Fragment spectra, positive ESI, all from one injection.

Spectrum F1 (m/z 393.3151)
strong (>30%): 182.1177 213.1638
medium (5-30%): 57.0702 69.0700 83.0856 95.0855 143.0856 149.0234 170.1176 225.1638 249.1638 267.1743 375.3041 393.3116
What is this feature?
Ion formula probably C28H41O+. This scan alone may not settle the call. tR 8.0 min.

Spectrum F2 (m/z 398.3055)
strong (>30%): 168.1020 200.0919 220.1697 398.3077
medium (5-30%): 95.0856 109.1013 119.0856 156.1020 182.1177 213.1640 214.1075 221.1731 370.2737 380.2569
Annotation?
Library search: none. Formula: undetermined. Small ions: 156.1020 C8H14NO2+, 119.0856 C9H11+, 109.1013 C8H13+, 95.0856 C7H11+. tR 7.9 min.

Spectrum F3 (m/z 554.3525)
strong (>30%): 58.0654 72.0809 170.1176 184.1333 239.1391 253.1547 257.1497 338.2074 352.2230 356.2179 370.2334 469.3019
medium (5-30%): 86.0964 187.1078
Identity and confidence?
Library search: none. Formula: undetermined. Small ions: 170.1176 C9H16NO2+, 86.0964 C5H12N+, 72.0809 C4H10N+, 58.0654 C3H8N+. tR 7.8 min.

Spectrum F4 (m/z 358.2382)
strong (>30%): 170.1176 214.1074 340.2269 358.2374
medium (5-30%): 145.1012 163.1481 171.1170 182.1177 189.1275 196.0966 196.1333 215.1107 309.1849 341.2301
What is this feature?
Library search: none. Formula: undetermined. Precursor loses H2O to 340.2269. Small ions: 171.1170 C13H15+, 170.1176 C9H16NO2+, 163.1481 C12H19+, 145.1012 C11H13+. tR 7.8 min.

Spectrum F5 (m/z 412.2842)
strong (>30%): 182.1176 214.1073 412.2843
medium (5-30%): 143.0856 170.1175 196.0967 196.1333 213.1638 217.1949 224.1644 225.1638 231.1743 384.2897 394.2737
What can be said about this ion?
Ion formula C26H38NO3+; adduct and structure open. (p = 0.99). tR 8.0 min.
Peak assignments: 143.0856 C11H11+ | 170.1175 C9H16NO2+ | 182.1176 C10H16NO2+ | 196.0967 C10H14NO3+ | 196.1333 C11H18NO2+ | 213.1638 C16H21+ | 217.1949 C16H25+ | 224.1644 C13H22NO2+ | 225.1638 C17H21+ | 231.1743 C16H23O+ | 384.2897 C25H38NO2+ | 394.2737 C26H36NO2+ | 412.2843 C26H38NO3+ (precursor)

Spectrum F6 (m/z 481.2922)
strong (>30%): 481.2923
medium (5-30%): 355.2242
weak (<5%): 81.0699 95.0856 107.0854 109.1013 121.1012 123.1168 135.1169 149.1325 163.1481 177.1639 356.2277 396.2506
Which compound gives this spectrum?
Likely formula C28H42O5 ([M+Na]+, ion C28H42NaO5+). (p = 0.89). tR 8.0 min.
Peak assignments: 81.0699 C6H9+ | 95.0856 C7H11+ | 107.0854 C8H11+ | 109.1013 C8H13+ | 135.1169 C10H15+ | 149.1325 C11H17+ | 163.1481 C12H19+ | 355.2242 C21H32NaO3+ | 481.2923 C28H42NaO5+ (precursor)

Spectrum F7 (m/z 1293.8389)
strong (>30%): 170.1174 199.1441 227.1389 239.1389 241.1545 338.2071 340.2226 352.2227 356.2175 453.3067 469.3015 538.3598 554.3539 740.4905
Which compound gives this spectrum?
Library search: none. Formula: undetermined. Small ions: 170.1174 C9H16NO2+. tR 8.0 min.

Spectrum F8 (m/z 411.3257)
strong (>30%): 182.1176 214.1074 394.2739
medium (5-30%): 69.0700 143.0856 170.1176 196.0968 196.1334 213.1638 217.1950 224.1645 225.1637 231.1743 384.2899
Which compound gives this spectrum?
Ion formula C28H43O2+; adduct and structure open. This scan alone may not settle the call. Some main peaks are unassigned, so the spectrum may be mixed. tR 7.9 min.

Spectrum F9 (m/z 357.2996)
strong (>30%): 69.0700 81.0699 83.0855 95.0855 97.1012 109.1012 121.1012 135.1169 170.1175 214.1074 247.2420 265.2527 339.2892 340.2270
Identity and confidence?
Ion formula C21H41O4+; adduct and structure open. Class: Glycerolipids. (p = 1.00). tR 8.0 min.
Peak assignments: 69.0700 C5H9+ | 81.0699 C6H9+ | 83.0855 C6H11+ | 95.0855 C7H11+ | 97.1012 C7H13+ | 109.1012 C8H13+ | 135.1169 C10H15+ | 247.2420 C18H31+ | 265.2527 C18H33O+ | 339.2892 C21H39O3+

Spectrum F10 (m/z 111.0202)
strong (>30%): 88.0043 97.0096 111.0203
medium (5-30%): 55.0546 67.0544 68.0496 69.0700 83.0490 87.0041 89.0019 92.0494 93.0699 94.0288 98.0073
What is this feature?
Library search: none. Formula: undetermined. tR 8.0 min.

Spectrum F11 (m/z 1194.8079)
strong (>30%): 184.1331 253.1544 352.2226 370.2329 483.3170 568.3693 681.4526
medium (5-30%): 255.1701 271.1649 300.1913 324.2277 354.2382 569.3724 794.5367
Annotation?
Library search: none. Formula: undetermined. tR 8.1 min.

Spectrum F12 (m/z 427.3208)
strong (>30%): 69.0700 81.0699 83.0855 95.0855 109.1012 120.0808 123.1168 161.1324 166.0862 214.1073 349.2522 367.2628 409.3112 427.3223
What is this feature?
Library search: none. Formula: undetermined. Precursor loses H2O to 409.3112. Small ions: 161.1324 C12H17+, 120.0808 C8H10N+, 109.1012 C8H13+, 95.0855 C7H11+, 83.0855 C6H11+, 81.0699 C6H9+, 69.0700 C5H9+. tR 8.0 min.

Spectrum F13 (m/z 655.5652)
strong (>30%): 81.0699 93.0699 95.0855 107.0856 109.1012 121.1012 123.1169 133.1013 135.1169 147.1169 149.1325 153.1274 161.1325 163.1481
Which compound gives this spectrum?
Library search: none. Formula: undetermined. Small ions: 163.1481 C12H19+, 161.1325 C12H17+, 153.1274 C10H17O+, 149.1325 C11H17+, 147.1169 C11H15+, 135.1169 C10H15+, 133.1013 C10H13+, 109.1012 C8H13+, 107.0856 C8H11+, 95.0855 C7H11+, 93.0699 C7H9+, 81.0699 C6H9+. tR 7.9 min.

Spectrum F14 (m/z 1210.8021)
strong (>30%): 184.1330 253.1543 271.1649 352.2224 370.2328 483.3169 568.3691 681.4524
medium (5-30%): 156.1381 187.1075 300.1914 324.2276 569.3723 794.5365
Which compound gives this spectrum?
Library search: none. Formula: undetermined. Small ions: 156.1381 C9H18NO+. tR 7.9 min.

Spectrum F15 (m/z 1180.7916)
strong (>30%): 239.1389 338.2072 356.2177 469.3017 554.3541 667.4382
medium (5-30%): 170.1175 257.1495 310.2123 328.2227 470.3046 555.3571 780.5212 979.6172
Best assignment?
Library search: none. Formula: undetermined. Small ions: 170.1175 C9H16NO2+. tR 7.9 min.

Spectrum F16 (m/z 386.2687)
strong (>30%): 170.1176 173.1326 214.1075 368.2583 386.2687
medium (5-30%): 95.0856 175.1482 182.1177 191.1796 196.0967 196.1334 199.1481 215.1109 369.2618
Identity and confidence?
Likely formula C24H35NO3 ([M+H]+, ion C24H36NO3+). (p = 0.92). tR 7.9 min.
Peak assignments: 95.0856 C7H11+ | 170.1176 C9H16NO2+ | 173.1326 C13H17+ | 175.1482 C13H19+ | 182.1177 C10H16NO2+ | 191.1796 C14H23+ | 196.0967 C10H14NO3+ | 196.1334 C11H18NO2+ | 199.1481 C15H19+ | 368.2583 C24H34NO2+ | 386.2687 C24H36NO3+ (precursor)

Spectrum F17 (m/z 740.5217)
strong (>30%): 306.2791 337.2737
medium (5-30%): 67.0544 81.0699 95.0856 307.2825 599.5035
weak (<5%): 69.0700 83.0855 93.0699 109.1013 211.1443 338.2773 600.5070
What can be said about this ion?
[M+H]+ of C41H74NO8P; a weak lead is LNAPE 18:2/N-18:2, CCCCCC=CCC=CCCCCCCCC(=O)NCCOP(=O)(O)OCC(O)COC(=O)CCCCCCCC=CCC=CCCCCC or something close to it. Class: Glycerophospholipids. (p = 0.62). tR 7.9 min.
Peak assignments: 67.0544 C5H7+ | 69.0700 C5H9+ | 81.0699 C6H9+ | 95.0856 C7H11+ | 109.1013 C8H13+ | 306.2791 C20H36NO+ | 337.2737 C21H37O3+ | 599.5035 C39H67O4+
Candidates for C41H74NO8P [M+H]+, with the chance of each: LNAPE 18:2/N-18:2, CCCCCC=CCC=CCCCCCCCC(=O)NCCOP(=O)(O)OCC(O)COC(=O)CCCCCCCC=CCC=CCCCCC: 0.62 | not listed: 0.38

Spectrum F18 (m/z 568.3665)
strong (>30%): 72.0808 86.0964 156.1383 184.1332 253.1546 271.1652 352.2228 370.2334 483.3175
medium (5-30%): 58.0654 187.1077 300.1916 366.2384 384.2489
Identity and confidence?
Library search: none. Formula: undetermined. Small ions: 156.1383 C9H18NO+, 86.0964 C5H12N+, 72.0808 C4H10N+, 58.0654 C3H8N+. tR 8.0 min.

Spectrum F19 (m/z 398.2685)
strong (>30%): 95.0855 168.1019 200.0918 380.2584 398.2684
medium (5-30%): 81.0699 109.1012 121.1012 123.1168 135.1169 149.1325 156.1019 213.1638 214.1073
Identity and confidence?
Ion formula probably C25H36NO3+. (p = 0.59). tR 8.0 min.
Peak assignments: 81.0699 C6H9+ | 95.0855 C7H11+ | 109.1012 C8H13+ | 135.1169 C10H15+ | 149.1325 C11H17+ | 156.1019 C8H14NO2+ | 168.1019 C9H14NO2+ | 213.1638 C16H21+ | 380.2584 C25H34NO2+ | 398.2684 C25H36NO3+ (precursor)
Candidates, with the chance of each: CC1CC(C)C2C(C=CC(C3(C)OC3C)C2C(=O)C2=C(O)C(C(C)C)N(C)C2=O)C1 as [M+H-H2O]+: 0.14 | CC=C(C)C1C(C)=CC2C=CCC(C)C2C1C(O)=C1C(=O)C(C(C)C)N(C)C1=O as [M+H]+ (in silico): 0.04 | not listed: 0.82

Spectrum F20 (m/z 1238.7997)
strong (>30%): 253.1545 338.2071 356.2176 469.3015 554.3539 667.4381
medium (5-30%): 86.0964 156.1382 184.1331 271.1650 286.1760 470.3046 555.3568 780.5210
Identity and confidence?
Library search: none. Formula: undetermined. Small ions: 156.1382 C9H18NO+, 86.0964 C5H12N+. tR 7.9 min.

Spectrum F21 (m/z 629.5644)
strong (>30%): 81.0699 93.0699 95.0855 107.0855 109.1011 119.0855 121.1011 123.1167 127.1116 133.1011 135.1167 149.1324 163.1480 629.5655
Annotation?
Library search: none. Tentative formulas, best first: C45H73O+ 0.65. The first would be C45H72O as [M+H]+. Under C45H73O+: main product ions: 163.1480 C12H19+, 149.1324 C11H17+, 135.1167 C10H15+, 133.1011 C10H13+, 127.1116 C8H15O+, 119.0855 C9H11+, 109.1011 C8H13+, 107.0855 C8H11+, 95.0855 C7H11+, 93.0699 C7H9+, 81.0699 C6H9+. tR 8.0 min.

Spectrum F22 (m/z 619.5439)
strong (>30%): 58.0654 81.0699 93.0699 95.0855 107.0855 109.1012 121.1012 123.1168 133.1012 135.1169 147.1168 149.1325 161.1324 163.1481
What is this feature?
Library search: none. Formula: undetermined. Small ions: 163.1481 C12H19+, 161.1324 C12H17+, 149.1325 C11H17+, 147.1168 C11H15+, 135.1169 C10H15+, 133.1012 C10H13+, 109.1012 C8H13+, 107.0855 C8H11+, 95.0855 C7H11+, 93.0699 C7H9+, 81.0699 C6H9+, 58.0654 C3H8N+. tR 8.0 min.

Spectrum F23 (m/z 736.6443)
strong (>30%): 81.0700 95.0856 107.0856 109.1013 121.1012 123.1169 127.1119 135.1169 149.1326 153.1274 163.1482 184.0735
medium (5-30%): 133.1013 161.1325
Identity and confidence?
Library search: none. Formula: undetermined. Small ions: 163.1482 C12H19+, 161.1325 C12H17+, 153.1274 C10H17O+, 149.1326 C11H17+, 135.1169 C10H15+, 133.1013 C10H13+, 127.1119 C8H15O+, 109.1013 C8H13+, 107.0856 C8H11+, 95.0856 C7H11+, 81.0700 C6H9+. tR 7.9 min.

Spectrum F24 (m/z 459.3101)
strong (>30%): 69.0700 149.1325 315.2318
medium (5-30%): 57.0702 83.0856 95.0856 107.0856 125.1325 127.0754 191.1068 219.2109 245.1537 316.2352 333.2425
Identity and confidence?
[M+H]+ of C28H42O5; a weak lead is Chaxine B, CC(C)C(C)C=CC(C)C1CCC2C(=CC(=O)OC3(C)CCC(O)CC3=O)C(=O)CCC21C or something close to it. (p = 0.51). tR 7.9 min.
Peak assignments: 57.0702 C4H9+ | 69.0700 C5H9+ | 83.0856 C6H11+ | 95.0856 C7H11+ | 107.0856 C8H11+ | 125.1325 C9H17+ | 127.0754 C7H11O2+ | 149.1325 C11H17+ | 191.1068 C12H15O2+ | 219.2109 C16H27+ | 245.1537 C16H21O2+ | 315.2318 C21H31O2+ | 333.2425 C21H33O3+
Candidates for C28H42O5 [M+H]+, with the chance of each: Chaxine B, CC(C)C(C)C=CC(C)C1CCC2C(=CC(=O)OC3(C)CCC(O)CC3=O)C(=O)CCC21C: 0.41 | CC(C)C(C)C=CC(C)C1CCC2C(=CC(=O)OC3CCC(C)(O)C(=O)C3)C(=O)CCC21C: 0.16 | not listed: 0.43

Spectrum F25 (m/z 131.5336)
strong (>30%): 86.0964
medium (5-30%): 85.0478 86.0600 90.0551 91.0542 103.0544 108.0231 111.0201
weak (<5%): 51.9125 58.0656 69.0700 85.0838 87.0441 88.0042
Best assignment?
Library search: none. Formula: undetermined. tR 8.0 min.

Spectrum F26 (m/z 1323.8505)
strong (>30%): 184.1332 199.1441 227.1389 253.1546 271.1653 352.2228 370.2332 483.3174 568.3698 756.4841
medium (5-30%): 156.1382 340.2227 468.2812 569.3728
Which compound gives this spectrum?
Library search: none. Formula: undetermined. Small ions: 156.1382 C9H18NO+. tR 7.8 min.

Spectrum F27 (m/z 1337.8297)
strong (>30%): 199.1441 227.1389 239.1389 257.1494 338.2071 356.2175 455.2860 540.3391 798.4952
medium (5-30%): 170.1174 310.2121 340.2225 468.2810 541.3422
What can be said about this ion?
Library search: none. Formula: undetermined. Small ions: 170.1174 C9H16NO2+. tR 7.9 min.

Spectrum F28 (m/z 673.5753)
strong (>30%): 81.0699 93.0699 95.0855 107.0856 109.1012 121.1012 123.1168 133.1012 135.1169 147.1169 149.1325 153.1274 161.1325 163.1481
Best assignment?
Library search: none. Tentative formulas, best first: C43H77O5+ 0.60. The first would be C43H76O5 as [M+H]+. Under C43H77O5+: fragment formulas: 163.1481 C12H19+, 161.1325 C12H17+, 153.1274 C10H17O+, 149.1325 C11H17+, 147.1169 C11H15+, 135.1169 C10H15+, 133.1012 C10H13+, 109.1012 C8H13+, 107.0856 C8H11+, 95.0855 C7H11+, 93.0699 C7H9+, 81.0699 C6H9+. tR 8.0 min.

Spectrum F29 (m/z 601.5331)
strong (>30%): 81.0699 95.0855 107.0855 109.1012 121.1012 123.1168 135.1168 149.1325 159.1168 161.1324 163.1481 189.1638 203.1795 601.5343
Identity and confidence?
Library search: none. Tentative formulas, best first: C43H69O+ 0.76; C36H74O4P+ 0.16. The first would be C43H68O as [M+H]+. Under C43H69O+: fragments: 203.1795 C15H23+, 189.1638 C14H21+, 163.1481 C12H19+, 161.1324 C12H17+, 159.1168 C12H15+, 149.1325 C11H17+, 135.1168 C10H15+, 109.1012 C8H13+, 107.0855 C8H11+, 95.0855 C7H11+, 81.0699 C6H9+. tR 7.9 min.

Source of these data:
Organism or sample type: Alternaria
Acquired on: Q Exactive
Study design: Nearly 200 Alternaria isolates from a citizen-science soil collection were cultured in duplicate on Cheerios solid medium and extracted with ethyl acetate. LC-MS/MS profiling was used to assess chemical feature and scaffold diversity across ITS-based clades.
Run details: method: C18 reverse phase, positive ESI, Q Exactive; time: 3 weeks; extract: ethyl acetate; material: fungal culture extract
Title: Chemical and Genetic Fungal Diversity
MassIVE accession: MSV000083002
